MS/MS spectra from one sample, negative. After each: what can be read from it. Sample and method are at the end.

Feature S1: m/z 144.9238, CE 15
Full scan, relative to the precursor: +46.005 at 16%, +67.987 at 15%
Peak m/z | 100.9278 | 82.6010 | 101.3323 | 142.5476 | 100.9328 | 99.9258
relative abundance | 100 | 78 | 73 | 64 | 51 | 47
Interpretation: Likely inorganic or metal-containing ion. This scan alone may not settle the call. (p = 0.78). tR 601 s.

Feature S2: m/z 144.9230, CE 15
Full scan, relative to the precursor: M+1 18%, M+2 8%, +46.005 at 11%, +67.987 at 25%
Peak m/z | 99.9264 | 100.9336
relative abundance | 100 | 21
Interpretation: Likely inorganic or metal-containing ion. This scan alone may not settle the call. (p = 0.78). tR 610 s.

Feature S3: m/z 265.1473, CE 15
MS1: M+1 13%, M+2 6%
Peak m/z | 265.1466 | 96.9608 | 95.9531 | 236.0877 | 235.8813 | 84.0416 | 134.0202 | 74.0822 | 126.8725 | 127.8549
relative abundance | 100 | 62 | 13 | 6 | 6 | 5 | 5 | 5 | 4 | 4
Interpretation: Likely formula C12H26O4S ([M-H]-, ion C12H25O4S-). (p = 0.87). tR 616 s.
Peaks: 265.1466: C12H25O4S- precursor; 96.9608: HO4S-
Structure candidates for C12H26O4S [M-H]-, most likely first: 0.22 Dodecyl sulfate, CCCCCCCCCCCCOS(=O)(=O)O; 0.08 7-methylundecyl hydrogen sulfate, CCCCC(C)CCCCCCOS(=O)(=O)O; 0.07 2-ethyldecyl hydrogen sulfate, CCCCCCCCC(CC)COS(=O)(=O)O; 0.06 6-methylundecyl hydrogen sulfate, CCCCCC(C)CCCCCOS(=O)(=O)O; 0.05 2-propylnonyl hydrogen sulfate, CCCCCCCC(CCC)COS(=O)(=O)O; 0.52 none of these

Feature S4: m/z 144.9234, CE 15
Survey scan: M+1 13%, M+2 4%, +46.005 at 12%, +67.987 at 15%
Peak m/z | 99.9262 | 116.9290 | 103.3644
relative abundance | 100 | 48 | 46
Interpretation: Likely metal adduct ion. (p = 0.77). tR 627 s.

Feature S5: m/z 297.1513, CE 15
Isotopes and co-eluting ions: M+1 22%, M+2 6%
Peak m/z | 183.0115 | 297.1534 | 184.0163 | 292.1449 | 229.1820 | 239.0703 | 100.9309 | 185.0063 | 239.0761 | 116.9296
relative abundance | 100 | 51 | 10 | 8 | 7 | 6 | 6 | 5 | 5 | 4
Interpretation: Likely formula C16H26O3S ([M-H]-, ion C16H25O3S-). Likely class: Benzene and substituted derivatives. (p = 0.81). tR 630 s.
Peaks: 297.1534: C16H25O3S- precursor; 239.0761: C12H15O3S- (loss of C4H10); 183.0115: C8H7O3S-
Structure candidates for C16H26O3S [M-H]-, most likely first: 0.10 4-decan-5-ylbenzenesulfonic acid, CCCCCC(CCCC)c1ccc(S(=O)(=O)O)cc1; 0.06 4-(7-methylnonan-3-yl)benzenesulfonic acid, CCC(C)CCCC(CC)c1ccc(S(=O)(=O)O)cc1; 0.05 4-decan-3-ylbenzenesulfonic acid, CCCCCCCC(CC)c1ccc(S(=O)(=O)O)cc1; 0.79 none of these

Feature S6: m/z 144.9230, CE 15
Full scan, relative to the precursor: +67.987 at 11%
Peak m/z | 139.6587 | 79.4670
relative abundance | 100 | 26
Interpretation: Likely inorganic or metal-containing ion. This scan alone may not settle the call. (p = 0.77). tR 635 s.

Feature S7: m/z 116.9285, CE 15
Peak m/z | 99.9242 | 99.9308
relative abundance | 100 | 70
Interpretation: Likely inorganic or metal-containing ion. This scan alone may not settle the call. (p = 0.78). tR 648 s.

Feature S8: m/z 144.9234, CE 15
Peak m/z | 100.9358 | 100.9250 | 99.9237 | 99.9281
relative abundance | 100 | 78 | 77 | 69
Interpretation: Likely inorganic or metal-containing ion. This scan alone may not settle the call. (p = 0.75). tR 654 s.

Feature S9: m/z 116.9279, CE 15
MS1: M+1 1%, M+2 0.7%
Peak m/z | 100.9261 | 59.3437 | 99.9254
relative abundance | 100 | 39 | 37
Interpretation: Likely inorganic or metal-containing ion. (p = 0.80). tR 657 s.

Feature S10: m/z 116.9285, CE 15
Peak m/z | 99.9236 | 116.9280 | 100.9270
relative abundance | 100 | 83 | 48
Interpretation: Likely inorganic or metal-containing ion. This scan alone may not settle the call. (p = 0.78). tR 665 s.

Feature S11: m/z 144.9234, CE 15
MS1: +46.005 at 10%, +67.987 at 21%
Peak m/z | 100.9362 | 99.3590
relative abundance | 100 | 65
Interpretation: Likely inorganic or metal-containing ion. This scan alone may not settle the call. (p = 0.76). tR 670 s.

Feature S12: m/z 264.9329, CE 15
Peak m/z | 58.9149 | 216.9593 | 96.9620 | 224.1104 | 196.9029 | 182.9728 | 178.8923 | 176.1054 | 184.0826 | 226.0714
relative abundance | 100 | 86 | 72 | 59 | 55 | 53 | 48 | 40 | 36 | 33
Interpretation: Likely inorganic or metal-containing ion. This scan alone may not settle the call. (p = 0.78) The spectrum may be mixed. tR 671 s.

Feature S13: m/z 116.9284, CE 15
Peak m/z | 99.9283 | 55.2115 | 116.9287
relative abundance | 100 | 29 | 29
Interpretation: Likely inorganic or metal-containing ion. This scan alone may not settle the call. (p = 0.77). tR 673 s.

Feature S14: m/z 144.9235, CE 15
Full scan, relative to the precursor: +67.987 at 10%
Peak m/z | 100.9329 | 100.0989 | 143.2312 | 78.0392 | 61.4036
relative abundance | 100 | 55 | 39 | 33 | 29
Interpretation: Likely inorganic or metal-containing ion. This scan alone may not settle the call. (p = 0.74). tR 677 s.

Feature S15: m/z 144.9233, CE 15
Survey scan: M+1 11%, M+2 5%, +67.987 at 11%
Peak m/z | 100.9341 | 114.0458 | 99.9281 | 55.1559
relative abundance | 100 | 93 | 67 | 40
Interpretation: Likely inorganic or metal-containing ion. This scan alone may not settle the call. (p = 0.78). tR 686 s.

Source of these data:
MS platform: Waters SYNAPT G2-S
